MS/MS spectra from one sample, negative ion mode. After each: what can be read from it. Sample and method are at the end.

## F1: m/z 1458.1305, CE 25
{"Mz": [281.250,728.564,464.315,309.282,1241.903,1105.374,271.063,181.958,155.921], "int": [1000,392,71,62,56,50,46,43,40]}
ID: Probably PE O-36:2, C41H80NO7P, as [2M-H]-. Another ion of the same compound would help confirm this. (p = 0.90). Eluted at 12.7 min.
Annotated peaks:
  281.250 C18H33O2-

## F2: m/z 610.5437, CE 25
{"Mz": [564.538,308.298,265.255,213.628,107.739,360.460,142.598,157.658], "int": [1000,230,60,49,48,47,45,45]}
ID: Composition C37H72NO5-; not identified further. Likely class: Sphingolipids. (p = 1.00). Eluted at 11.9 min.
Annotated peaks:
  564.538 C36H70NO3- loss of CH2O2
  265.255 C18H33O-

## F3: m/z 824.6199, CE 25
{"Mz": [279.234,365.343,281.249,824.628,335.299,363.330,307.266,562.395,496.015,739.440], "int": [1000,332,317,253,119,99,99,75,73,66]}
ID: C47H87NO8P-; most likely C47H88NO8P as [M-H]-. No structure assigned. Likely class: Glycerophospholipids. (p = 0.85). Eluted at 13.3 min.
Annotated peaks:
  824.628 precursor
  365.343 C24H45O2-
  281.249 C18H33O2-
  279.234 C18H31O2-

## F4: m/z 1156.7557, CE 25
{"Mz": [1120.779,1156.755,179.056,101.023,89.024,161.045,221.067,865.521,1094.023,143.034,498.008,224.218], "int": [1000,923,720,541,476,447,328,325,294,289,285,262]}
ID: Tentatively CCCCCCCCCCCCCCC=CC(O)C(COC1OC(COC2OC(CO)C(OC3OC(CO)C(O)C(O)C3O)C(O)C2O)C(O)C(O)C1O)NC(=O)CCCCCCCCCCCCCCCCCCCCC or a related isomer (C59H111NO18, [M+Cl]-). Likely class: Sphingolipids. Another ion of the same compound would help confirm this. (p = 0.51). Eluted at 13.0 min.
Annotated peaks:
  1156.755 precursor
  1120.779 C59H110NO18- loss of HCl
  865.521 C43H77O17-
  221.067 C8H13O7-
  161.045 C6H9O5-
  89.024 C3H5O3-

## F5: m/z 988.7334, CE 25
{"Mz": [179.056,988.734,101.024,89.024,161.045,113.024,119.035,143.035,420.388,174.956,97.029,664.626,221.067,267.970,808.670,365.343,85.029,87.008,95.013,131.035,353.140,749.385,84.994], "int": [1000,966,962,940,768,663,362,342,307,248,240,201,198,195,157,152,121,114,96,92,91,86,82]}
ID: Mass differences fit C6H12O6 to 808.670, C12H20O10 to 664.626. Eluted at 12.2 min.

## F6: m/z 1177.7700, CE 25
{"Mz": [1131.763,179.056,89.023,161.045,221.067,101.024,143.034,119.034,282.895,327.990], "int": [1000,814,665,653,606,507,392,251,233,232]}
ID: Tentative composition C61H110NO20-. The selected precursor is its M+1 isotope peak. Eluted at 11.5 min.

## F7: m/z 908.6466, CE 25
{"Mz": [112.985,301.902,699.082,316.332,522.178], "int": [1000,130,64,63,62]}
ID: Tentative composition C49H91NNaO12-. Another ion of the same compound would help confirm this. Eluted at 12.6 min.

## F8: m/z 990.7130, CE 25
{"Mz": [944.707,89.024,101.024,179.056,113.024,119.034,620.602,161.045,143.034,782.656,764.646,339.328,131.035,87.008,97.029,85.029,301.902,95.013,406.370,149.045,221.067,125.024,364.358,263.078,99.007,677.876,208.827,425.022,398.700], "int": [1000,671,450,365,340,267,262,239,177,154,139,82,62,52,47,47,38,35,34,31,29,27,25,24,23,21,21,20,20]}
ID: Composition C53H100NO15-; not identified further. Eluted at 12.7 min.

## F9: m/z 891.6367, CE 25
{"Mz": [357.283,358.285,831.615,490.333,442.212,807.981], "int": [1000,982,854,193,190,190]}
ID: Composition C51H89NO9P-; not identified further. The selected precursor is its M+1 isotope peak. Eluted at 11.1 min.

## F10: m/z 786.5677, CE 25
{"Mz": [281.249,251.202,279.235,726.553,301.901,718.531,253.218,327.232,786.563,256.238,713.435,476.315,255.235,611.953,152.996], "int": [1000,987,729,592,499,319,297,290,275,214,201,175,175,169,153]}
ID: Tentative composition C43H81NO9P-. (p = 0.70). Eluted at 10.8 min.
Annotated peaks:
  786.563 precursor
  476.315 C24H47NO6P-
  327.232 C15H36O5P-
  281.249 C18H33O2-
  279.235 C18H31O2-
  253.218 C16H29O2-
  251.202 C16H27O2-
  152.996 C3H6O5P-

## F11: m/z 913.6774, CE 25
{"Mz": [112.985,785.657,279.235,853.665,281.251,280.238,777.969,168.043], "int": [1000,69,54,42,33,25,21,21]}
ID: Tentative composition C51H95NO10P-. The selected precursor is its M+1 isotope peak. Eluted at 13.2 min.

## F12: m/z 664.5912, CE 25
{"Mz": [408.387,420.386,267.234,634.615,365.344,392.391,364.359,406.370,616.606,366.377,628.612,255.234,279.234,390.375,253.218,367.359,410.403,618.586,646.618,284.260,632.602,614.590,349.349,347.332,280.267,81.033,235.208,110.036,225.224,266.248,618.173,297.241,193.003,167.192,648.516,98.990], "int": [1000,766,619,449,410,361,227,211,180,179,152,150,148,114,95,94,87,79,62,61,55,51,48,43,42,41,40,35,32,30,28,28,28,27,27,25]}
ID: Tentative composition C41H78NO5-. (p = 0.69) The spectrum may be mixed. Eluted at 13.5 min.
Annotated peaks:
  618.586 C40H76NO3- loss of CH2O2
  420.386 C27H50NO2-
  408.387 C26H50NO2-
  406.370 C26H48NO2-
  392.391 C26H50NO-
  390.375 C26H48NO-
  367.359 C24H47O2-
  365.344 C24H45O2-
  364.359 C24H46NO-
  349.349 C24H45O-
  347.332 C24H43O-
  284.260 C17H34NO2-
  279.234 C18H31O2-
  267.234 C17H31O2-
  255.234 C16H31O2-
  253.218 C16H29O2-

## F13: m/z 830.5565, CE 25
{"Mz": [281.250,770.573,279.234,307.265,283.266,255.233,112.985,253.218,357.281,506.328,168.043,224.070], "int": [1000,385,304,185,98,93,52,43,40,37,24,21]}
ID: Tentative composition C42H82NNaO11P-. Another ion of the same compound would help confirm this. (p = 0.55) The spectrum may be mixed. Eluted at 11.1 min.
Annotated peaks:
  307.265 C20H35O2-
  283.266 C18H35O2-
  281.250 C18H33O2-
  279.234 C18H31O2-
  255.233 C16H31O2-
  253.218 C16H29O2-

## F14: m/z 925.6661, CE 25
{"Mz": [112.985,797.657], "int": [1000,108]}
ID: Tentative composition C49H95N2NaO10P-. Another ion of the same compound would help confirm this. Eluted at 12.9 min.

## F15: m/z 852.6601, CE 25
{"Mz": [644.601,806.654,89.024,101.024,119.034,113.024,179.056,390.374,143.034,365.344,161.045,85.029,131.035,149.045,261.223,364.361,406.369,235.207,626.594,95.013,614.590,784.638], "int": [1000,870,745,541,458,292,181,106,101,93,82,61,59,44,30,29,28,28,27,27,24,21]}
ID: Composition C49H90NO10-; not identified further. Eluted at 12.1 min.

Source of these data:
Organism: Homo sapiens
Acquired on: ABI Sciex 6600 TripleTOF
Sample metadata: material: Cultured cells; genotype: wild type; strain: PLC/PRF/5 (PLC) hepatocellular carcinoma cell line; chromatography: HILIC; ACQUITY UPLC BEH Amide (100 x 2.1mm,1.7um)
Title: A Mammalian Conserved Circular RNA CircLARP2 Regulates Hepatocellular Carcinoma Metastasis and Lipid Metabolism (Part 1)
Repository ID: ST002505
